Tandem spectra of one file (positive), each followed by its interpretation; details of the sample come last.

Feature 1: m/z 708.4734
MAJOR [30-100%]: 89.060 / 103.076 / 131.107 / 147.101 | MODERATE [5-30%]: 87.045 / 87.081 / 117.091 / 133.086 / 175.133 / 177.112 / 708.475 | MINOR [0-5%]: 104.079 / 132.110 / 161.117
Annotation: C32H70NO15+; most likely C32H66O15 as [M+NH4]+. No structure assigned. Retention time: 231 s.
Assigned peaks: 87.045 C4H7O2+; 87.081 C5H11O+; 89.060 C4H9O2+; 103.076 C5H11O2+; 117.091 C6H13O2+; 131.107 C7H15O2+; 147.101 C7H15O3+; 175.133 C9H19O3+; 177.112 C8H17O4+; 708.475 precursor

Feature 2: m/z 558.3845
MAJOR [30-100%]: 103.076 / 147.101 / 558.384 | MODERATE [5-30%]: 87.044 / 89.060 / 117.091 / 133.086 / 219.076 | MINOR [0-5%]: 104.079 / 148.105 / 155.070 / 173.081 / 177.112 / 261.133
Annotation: C26H56NO11+; most likely C26H52O11 as [M+NH4]+. No structure assigned. Retention time: 232 s.
Chance of each structure: COCCOCCOCCOCCOCCOCCOCCOCCOCCCCC(=O)OC(C)(C)C as [M+NH4]+ (in silico): 8%; CCCNCCOCCOCCOCCOCCOCCOCCOCCOCCOCCOCCOC as [M+H]+: 7%; COCCOCCOCCOCCOCCOCCOCCOCCOC(C)C(=O)OC(C)CC(C)C as [M+NH4]+: 3%; something else: 82%
Assigned peaks: 87.044 C4H7O2+; 89.060 C4H9O2+; 103.076 C5H11O2+; 117.091 C6H13O2+; 147.101 C7H15O3+; 261.133 C12H21O6+; 558.384 precursor

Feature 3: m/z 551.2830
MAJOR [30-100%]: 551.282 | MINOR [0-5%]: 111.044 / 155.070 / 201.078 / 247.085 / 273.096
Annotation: C24H48KO11+; most likely C24H48O11 as [M+K]+. No structure assigned. This ion alone may not settle the call. Retention time: 232 s.
Assigned peaks: 111.044 C6H7O2+; 201.078 C9H13O5+; 273.096 C12H17O7+; 551.282 precursor

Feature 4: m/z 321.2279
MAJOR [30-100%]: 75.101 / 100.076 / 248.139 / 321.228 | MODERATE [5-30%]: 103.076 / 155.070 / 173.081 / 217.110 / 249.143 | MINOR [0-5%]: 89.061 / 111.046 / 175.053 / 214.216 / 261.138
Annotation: Tentatively CCN(CC)C(=O)Nc1ccc(C)c(NC(=O)N(CC)CC)c1 or a related isomer (C17H28N4O2, [M+H]+). Retention time: 232 s.
Chance of each structure for C17H28N4O2 [M+H]+: CCN(CC)C(=O)Nc1ccc(C)c(NC(=O)N(CC)CC)c1: 31%; CCN(CC)C(=O)Nc1cccc(NC(=O)N(CC)CC)c1C: 4%; something else: 65%
Assigned peaks: 100.076 C5H10NO+; 103.076 C5H11O2+; 111.046 C6H7O2+; 248.139 C13H18N3O2+ (C4H11N lost); 321.228 precursor

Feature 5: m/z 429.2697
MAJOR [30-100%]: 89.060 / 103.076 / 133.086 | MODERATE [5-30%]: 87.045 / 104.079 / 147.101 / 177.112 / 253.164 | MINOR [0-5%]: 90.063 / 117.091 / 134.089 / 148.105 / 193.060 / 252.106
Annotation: Likely nonaethylene glycol monomethyl ether, COCCOCCOCCOCCOCCOCCOCCOCCOCCO (C19H40O10, [M+H]+). Likely class: Organooxygen compounds. Retention time: 235 s.
Chance of each structure for C19H40O10 [M+H]+: nonaethylene glycol monomethyl ether, COCCOCCOCCOCCOCCOCCOCCOCCOCCO: 76%; something else: 24%
Assigned peaks: 87.045 C4H7O2+; 89.060 C4H9O2+; 103.076 C5H11O2+ from *CCOCCOC; 147.101 C7H15O3+ from *CCOCCOCCOC; 177.112 C8H17O4+; 253.164 C11H25O6+ (C8H16O4 lost)

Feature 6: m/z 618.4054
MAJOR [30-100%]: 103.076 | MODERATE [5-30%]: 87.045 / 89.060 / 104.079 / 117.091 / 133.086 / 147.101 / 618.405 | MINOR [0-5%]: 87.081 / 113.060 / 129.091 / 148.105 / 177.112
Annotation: Tentatively C=CCOCCOCCOCCOCCOCCOCCOCCOCCOCCOCCOCCOCCOC (C28H56O13, [M+NH4]+). Likely class: Organooxygen compounds. Retention time: 235 s.
Chance of each structure for C28H56O13 [M+NH4]+: C=CCOCCOCCOCCOCCOCCOCCOCCOCCOCCOCCOCCOCCOC: 57%; COCCOCCOCCOCCOCCOCCOCCOCCOCCOCCOCCOC1CCCCO1: 5%; C=COCCCOCCOCCOCCOCCOCCOCCOCCOCCOCCOCCOCCOC: 3%; something else: 35%
Assigned peaks: 87.045 C4H7O2+; 89.060 C4H9O2+; 103.076 C5H11O2+; 117.091 C6H13O2+; 147.101 C7H15O3+; 618.405 precursor

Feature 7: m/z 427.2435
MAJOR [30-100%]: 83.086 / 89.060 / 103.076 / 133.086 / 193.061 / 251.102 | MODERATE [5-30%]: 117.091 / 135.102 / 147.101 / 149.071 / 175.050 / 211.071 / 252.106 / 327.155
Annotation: Best ion formula, uncertain: C21H35N2O7+. Retention time: 236 s.
Assigned peaks: 83.086 C6H11+; 89.060 C4H9O2+; 103.076 C5H11O2+; 117.091 C6H13O2+; 135.102 C6H15O3+; 147.101 C7H15O3+; 149.071 C8H9N2O+; 175.050 C9H7N2O2+; 193.061 C9H9N2O3+; 211.071 C9H11N2O4+; 251.102 C12H15N2O4+ (C9H20O3 lost); 327.155 C15H23N2O6+ (C6H12O lost)

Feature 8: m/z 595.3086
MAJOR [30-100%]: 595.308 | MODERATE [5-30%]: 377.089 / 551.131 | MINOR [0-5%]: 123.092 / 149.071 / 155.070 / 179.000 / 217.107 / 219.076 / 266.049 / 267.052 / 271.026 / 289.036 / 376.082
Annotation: Ion formula C26H52KO12+; adduct and structure open. This ion alone may not settle the call. Retention time: 237 s.

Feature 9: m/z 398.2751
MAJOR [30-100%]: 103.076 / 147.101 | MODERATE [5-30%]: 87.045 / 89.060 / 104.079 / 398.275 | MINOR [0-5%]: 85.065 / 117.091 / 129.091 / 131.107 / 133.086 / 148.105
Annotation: Tentatively C=CCOCCOCCOCCOCCOCCOCCOCCOC (C18H36O8, [M+NH4]+). Likely class: Organooxygen compounds. Retention time: 238 s.
Chance of each structure for C18H36O8 [M+NH4]+: C=CCOCCOCCOCCOCCOCCOCCOCCOC: 68%; something else: 32%
Assigned peaks: 87.045 C4H7O2+; 89.060 C4H9O2+; 103.076 C5H11O2+; 129.091 C7H13O2+; 147.101 C7H15O3+; 398.275 precursor

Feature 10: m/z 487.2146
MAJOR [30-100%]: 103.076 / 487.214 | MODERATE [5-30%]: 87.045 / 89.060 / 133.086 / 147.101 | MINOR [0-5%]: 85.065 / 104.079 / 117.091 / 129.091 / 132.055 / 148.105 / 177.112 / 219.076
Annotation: C21H36NaO11+; most likely C21H36O11 as [M+Na]+. No structure assigned. This ion alone may not settle the call. Retention time: 238 s.
Assigned peaks: 87.045 C4H7O2+; 89.060 C4H9O2+; 103.076 C5H11O2+; 117.091 C6H13O2+; 147.101 C7H15O3+; 177.112 C8H17O4+; 487.214 precursor

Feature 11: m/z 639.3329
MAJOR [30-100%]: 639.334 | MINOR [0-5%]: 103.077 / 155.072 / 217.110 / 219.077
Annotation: C28H56KO13+; most likely C28H56O13 as [M+K]+. No structure assigned. This ion alone may not settle the call. Retention time: 238 s.
Assigned peaks: 103.077 C5H11O2+; 217.110 C10H17O5+; 219.077 C11H16KO2+; 639.334 precursor

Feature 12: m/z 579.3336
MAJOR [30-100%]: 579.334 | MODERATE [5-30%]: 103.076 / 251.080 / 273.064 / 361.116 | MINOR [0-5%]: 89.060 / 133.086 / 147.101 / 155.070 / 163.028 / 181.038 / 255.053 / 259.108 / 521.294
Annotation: Best ion formula, uncertain: C26H52NaO12+. Retention time: 238 s.
Chance of each structure for C26H52O12 [M+Na]+: C=CCOCCOCCOCCOCCOCCOCCOCCOCCOCCOCCOCCOC: 12%; something else: 88%
Assigned peaks: 89.060 C4H9O2+; 103.076 C5H11O2+; 147.101 C7H15O3+; 251.080 C9H15O8+; 255.053 C11H11O7+; 273.064 C11H13O8+; 579.334 precursor

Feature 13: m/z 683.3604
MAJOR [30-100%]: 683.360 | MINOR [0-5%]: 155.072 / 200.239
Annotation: C30H60KO14+; most likely C30H60O14 as [M+K]+. No structure assigned. This ion alone may not settle the call. Retention time: 240 s.

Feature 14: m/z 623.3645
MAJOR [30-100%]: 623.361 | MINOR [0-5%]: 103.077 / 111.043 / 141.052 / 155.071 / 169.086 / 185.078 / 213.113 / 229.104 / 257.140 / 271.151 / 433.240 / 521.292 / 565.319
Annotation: Best ion formula, uncertain: C28H56NaO13+. Retention time: 242 s.
Chance of each structure for C28H56O13 [M+Na]+: C=CCOCCOCCOCCOCCOCCOCCOCCOCCOCCOCCOCCOCCOC: 18%; something else: 82%
Assigned peaks: 103.077 C5H11O2+; 141.052 C5H10NaO3+; 185.078 C7H14NaO4+; 433.240 C19H38NaO9+ (C9H18O4 lost); 623.361 precursor

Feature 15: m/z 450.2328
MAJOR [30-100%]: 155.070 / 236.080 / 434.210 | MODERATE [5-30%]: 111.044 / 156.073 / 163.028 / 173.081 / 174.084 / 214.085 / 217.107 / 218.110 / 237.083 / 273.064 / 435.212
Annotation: Best ion formula, uncertain: C20H36NO10+. This ion alone may not settle the call. Retention time: 242 s.
Assigned peaks: 111.044 C6H7O2+; 173.081 C8H13O4+; 214.085 C13H12NO2+; 217.107 C10H17O5+; 236.080 C8H14NO7+

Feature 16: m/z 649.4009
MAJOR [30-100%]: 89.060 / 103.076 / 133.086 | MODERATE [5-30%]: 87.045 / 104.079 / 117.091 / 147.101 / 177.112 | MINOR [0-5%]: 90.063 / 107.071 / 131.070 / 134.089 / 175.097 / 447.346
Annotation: Tentatively COCCOCCOCCOCCOCCOCCOCCOCCOCCOCCOCCOCCOCCOCCO (C29H60O15, [M+H]+). Retention time: 243 s.
Chance of each structure for C29H60O15 [M+H]+: COCCOCCOCCOCCOCCOCCOCCOCCOCCOCCOCCOCCOCCOCCO: 56%; something else: 44%
Assigned peaks: 87.045 C4H7O2+; 89.060 C4H9O2+; 103.076 C5H11O2+; 117.091 C6H13O2+; 131.070 C6H11O3+; 147.101 C7H15O3+; 177.112 C8H17O4+

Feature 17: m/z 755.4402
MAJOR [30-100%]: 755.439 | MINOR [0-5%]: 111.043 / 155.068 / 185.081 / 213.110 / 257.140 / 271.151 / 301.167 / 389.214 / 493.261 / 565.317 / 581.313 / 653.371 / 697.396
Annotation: C34H68NaO16+; most likely C34H68O16 as [M+Na]+. No structure assigned. Retention time: 244 s.
Chance of each structure for C34H68O16 [M+Na]+: C=CCOCCOCCOCCOCCOCCOCCOCCOCCOCCOCCOCCOCCOCCOCCOCCOC: 41%; C=COCCCOCCOCCOCCOCCOCCOCCOCCOCCOCCOCCOCCOCCOCCOCCOC: 3%; something else: 56%
Assigned peaks: 213.110 C9H18NaO4+; 301.167 C15H25O6+; 493.261 C21H42NaO11+; 565.317 C25H50NaO12+ (C9H18O4 lost); 581.313 C25H50NaO13+ (C9H18O3 lost); 755.439 precursor

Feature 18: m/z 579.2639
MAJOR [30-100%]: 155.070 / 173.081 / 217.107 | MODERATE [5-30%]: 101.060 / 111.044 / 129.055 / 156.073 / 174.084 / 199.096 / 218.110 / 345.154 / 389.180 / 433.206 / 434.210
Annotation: C26H43O14+; most likely C26H42O14 as [M+H]+. No structure assigned. Retention time: 245 s.
Chance of each structure for C26H42O14 [M+H]+: O=C(O)CCCCC(=O)OCCOCCOC(=O)CCCCC(=O)OCCOCCOC(=O)CCCCC(=O)O (in silico): 18%; something else: 82%
Assigned peaks: 101.060 C5H9O2+; 111.044 C6H7O2+; 129.055 C6H9O3+; 173.081 C8H13O4+; 199.096 C10H15O4+; 217.107 C10H17O5+; 345.154 C16H25O8+; 389.180 C18H29O9+ (C8H14O5 lost); 433.206 C20H33O10+ (C6H10O4 lost)

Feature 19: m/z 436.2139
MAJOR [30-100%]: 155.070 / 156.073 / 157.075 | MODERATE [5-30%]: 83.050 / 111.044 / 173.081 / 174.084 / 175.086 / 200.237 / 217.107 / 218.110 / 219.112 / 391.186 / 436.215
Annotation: Probably not a sample metabolite as such: magnesium adduct ion, MgC16H34N3O9+. Retention time: 246 s.

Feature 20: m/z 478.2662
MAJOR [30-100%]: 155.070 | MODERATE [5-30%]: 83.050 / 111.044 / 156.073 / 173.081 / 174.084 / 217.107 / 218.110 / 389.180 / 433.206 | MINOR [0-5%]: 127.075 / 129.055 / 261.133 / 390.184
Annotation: Best ion formula, uncertain: C22H40NO10+. A better scan would help confirm this. Retention time: 246 s.
Assigned peaks: 83.050 C5H7O+; 111.044 C6H7O2+; 127.075 C7H11O2+; 173.081 C8H13O4+; 217.107 C10H17O5+; 389.180 C18H29O9+ (C4H11NO lost); 433.206 C20H33O10+ (C2H7N lost)

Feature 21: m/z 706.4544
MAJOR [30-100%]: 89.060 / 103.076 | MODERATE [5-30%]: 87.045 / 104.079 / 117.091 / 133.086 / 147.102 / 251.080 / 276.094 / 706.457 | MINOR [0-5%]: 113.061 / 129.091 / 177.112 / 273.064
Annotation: Best ion formula, uncertain: C32H68NO15+. Retention time: 247 s.
Chance of each structure for C32H64O15 [M+NH4]+: C=CCOCCOCCOCCOCCOCCOCCOCCOCCOCCOCCOCCOCCOCCOCCOC: 30%; COCCOCCOCCOCCOCCOCCOCCOCCOCCOCCOCCOCCOCCOC1CCCCO1 (in silico): 3%; C=C(C)OCCOCCOCCOCCOCCOCCOCCOCCOCCOCCOCCOCCOCCOCCOC (in silico): 3%; something else: 64%
Assigned peaks: 87.045 C4H7O2+; 89.060 C4H9O2+; 103.076 C5H11O2+; 117.091 C6H13O2+; 147.102 C7H15O3+; 177.112 C8H17O4+; 276.094 C7H18NO10+; 706.457 precursor

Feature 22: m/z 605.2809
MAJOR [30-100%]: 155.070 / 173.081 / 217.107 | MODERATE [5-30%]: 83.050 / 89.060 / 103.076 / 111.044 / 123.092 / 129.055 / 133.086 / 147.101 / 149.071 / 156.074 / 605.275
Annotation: Best ion formula, uncertain: C28H45O14+. A better scan would help confirm this. Retention time: 247 s.
Assigned peaks: 83.050 C5H7O+; 89.060 C4H9O2+; 103.076 C5H11O2+; 111.044 C6H7O2+; 129.055 C6H9O3+; 147.101 C7H15O3+; 173.081 C8H13O4+; 217.107 C10H17O5+

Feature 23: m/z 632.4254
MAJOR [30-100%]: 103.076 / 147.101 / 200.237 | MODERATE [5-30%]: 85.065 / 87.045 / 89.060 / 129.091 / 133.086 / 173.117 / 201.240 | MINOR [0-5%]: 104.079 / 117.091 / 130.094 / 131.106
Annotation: Best ion formula, uncertain: C29H62NO13+. A better scan would help confirm this. Retention time: 248 s.
Assigned peaks: 85.065 C5H9O+; 87.045 C4H7O2+; 89.060 C4H9O2+; 103.076 C5H11O2+; 117.091 C6H13O2+; 129.091 C7H13O2+; 147.101 C7H15O3+; 173.117 C9H17O3+; 200.237 C13H30N+

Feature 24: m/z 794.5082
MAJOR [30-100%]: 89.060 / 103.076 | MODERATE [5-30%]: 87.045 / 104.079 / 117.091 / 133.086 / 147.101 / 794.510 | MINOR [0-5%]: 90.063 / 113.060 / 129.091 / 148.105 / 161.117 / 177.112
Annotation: Best ion formula, uncertain: C36H76NO17+. Retention time: 248 s.
Chance of each structure for C36H72O17 [M+NH4]+: C=CCOCCOCCOCCOCCOCCOCCOCCOCCOCCOCCOCCOCCOCCOCCOCCOCCOC: 39%; C=COCCCOCCOCCOCCOCCOCCOCCOCCOCCOCCOCCOCCOCCOCCOCCOCCOC: 6%; something else: 55%
Assigned peaks: 87.045 C4H7O2+; 89.060 C4H9O2+; 103.076 C5H11O2+; 113.060 C6H9O2+; 117.091 C6H13O2+; 147.101 C7H15O3+; 177.112 C8H17O4+; 794.510 precursor

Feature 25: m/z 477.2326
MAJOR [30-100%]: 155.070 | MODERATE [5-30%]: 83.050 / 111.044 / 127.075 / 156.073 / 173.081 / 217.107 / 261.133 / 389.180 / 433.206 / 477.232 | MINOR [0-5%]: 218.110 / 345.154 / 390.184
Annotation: C22H37O11+; most likely C22H36O11 as [M+H]+. No structure assigned. Retention time: 249 s.
Chance of each structure for C22H36O11 [M+H]+: O=C1CCCCC(=O)OCCOCCOC(=O)CCCCC(=O)OCCOCCOCCO1 (in silico): 20%; something else: 80%
Assigned peaks: 83.050 C5H7O+; 111.044 C6H7O2+; 127.075 C7H11O2+; 173.081 C8H13O4+; 217.107 C10H17O5+; 261.133 C12H21O6+; 389.180 C18H29O9+ (C4H8O2 lost); 433.206 C20H33O10+ (C2H4O lost); 477.232 precursor

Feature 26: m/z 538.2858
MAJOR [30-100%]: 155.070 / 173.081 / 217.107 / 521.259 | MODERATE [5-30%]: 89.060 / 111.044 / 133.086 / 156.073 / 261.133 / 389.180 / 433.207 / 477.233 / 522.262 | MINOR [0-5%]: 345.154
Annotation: C24H44NO12+; most likely C24H40O12 as [M+NH4]+. No structure assigned. Likely class: Carboxylic acids and derivatives. Retention time: 250 s.
Assigned peaks: 89.060 C4H9O2+; 111.044 C6H7O2+; 173.081 C8H13O4+; 217.107 C10H17O5+; 261.133 C12H21O6+; 345.154 C16H25O8+ (C8H19NO4 lost); 389.180 C18H29O9+ (C6H15NO3 lost); 433.207 C20H33O10+ (C4H11NO2 lost); 477.233 C22H37O11+ (C2H7NO lost); 521.259 C24H41O12+ (NH3 lost)

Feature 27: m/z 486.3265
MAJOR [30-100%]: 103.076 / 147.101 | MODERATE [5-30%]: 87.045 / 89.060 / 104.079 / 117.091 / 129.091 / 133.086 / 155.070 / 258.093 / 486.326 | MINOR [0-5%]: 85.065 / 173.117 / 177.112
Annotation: Tentatively C=CCOCCOCCOCCOCCOCCOCCOCCOCCOCCOC (C22H44O10, [M+NH4]+). Likely class: Organooxygen compounds. Retention time: 251 s.
Chance of each structure for C22H44O10 [M+NH4]+: C=CCOCCOCCOCCOCCOCCOCCOCCOCCOCCOC: 60%; something else: 40%
Assigned peaks: 85.065 C5H9O+; 87.045 C4H7O2+; 89.060 C4H9O2+; 103.076 C5H11O2+; 117.091 C6H13O2+; 129.091 C7H13O2+; 147.101 C7H15O3+; 486.326 precursor

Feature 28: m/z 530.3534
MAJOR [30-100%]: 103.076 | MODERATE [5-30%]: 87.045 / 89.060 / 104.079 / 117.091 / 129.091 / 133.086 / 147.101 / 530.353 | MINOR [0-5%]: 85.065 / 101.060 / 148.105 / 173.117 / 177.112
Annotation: Tentatively C=CCOCCOCCOCCOCCOCCOCCOCCOCCOCCOCCOC (C24H48O11, [M+NH4]+). Retention time: 251 s.
Chance of each structure for C24H48O11 [M+NH4]+: C=CCOCCOCCOCCOCCOCCOCCOCCOCCOCCOCCOC: 55%; C=COCCCOCCOCCOCCOCCOCCOCCOCCOCCOCCOC: 3%; something else: 42%
Assigned peaks: 85.065 C5H9O+; 87.045 C4H7O2+; 89.060 C4H9O2+; 103.076 C5H11O2+; 117.091 C6H13O2+; 129.091 C7H13O2+; 147.101 C7H15O3+; 530.353 precursor

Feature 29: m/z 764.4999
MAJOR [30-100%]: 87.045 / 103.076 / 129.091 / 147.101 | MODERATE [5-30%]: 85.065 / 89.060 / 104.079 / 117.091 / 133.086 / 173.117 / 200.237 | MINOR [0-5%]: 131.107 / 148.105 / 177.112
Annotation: C35H74NO16+; most likely C35H70O16 as [M+NH4]+. No structure assigned. Retention time: 252 s.
Assigned peaks: 85.065 C5H9O+; 87.045 C4H7O2+; 89.060 C4H9O2+; 103.076 C5H11O2+; 117.091 C6H13O2+; 129.091 C7H13O2+; 131.107 C7H15O2+; 147.101 C7H15O3+; 173.117 C9H17O3+; 200.237 C13H30N+

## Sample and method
Organism or sample type: Homo sapiens
Instrument: Q Exactive
Study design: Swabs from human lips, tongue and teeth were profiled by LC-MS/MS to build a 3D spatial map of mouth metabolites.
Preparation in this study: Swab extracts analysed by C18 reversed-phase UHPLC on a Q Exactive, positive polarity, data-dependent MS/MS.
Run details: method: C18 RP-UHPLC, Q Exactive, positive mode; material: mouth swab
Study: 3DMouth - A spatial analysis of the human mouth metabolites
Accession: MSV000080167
